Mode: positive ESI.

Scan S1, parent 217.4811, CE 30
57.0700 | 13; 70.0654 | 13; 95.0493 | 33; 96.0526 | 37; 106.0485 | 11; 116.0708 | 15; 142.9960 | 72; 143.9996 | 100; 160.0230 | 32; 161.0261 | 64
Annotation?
No annotation. It comes off at 8.5 min.

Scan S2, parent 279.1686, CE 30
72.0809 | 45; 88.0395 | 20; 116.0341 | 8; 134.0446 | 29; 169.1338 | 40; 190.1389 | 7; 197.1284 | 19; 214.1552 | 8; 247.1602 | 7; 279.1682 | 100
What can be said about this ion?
Low-mass fragments fit 169.1338 C9H17N2O+, 116.0341 C4H6NO3+, 88.0395 C3H6NO2+, 72.0809 C4H10N+. It comes off at 8.8 min.

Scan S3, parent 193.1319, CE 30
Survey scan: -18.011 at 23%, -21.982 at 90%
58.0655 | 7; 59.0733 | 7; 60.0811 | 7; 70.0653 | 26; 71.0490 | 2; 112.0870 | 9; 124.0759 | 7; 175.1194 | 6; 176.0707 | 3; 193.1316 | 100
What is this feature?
Reads as multiply charged ion. Another ion of the same compound would help confirm this. It comes off at 9.1 min.

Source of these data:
Organism or sample type: Arabidopsis thaliana
MS platform: Thermo Q Exactive HF hybrid Orbitrap
Sample: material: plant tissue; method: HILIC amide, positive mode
Study: Arabidopsis Nit1 knockout metabolomics
Repository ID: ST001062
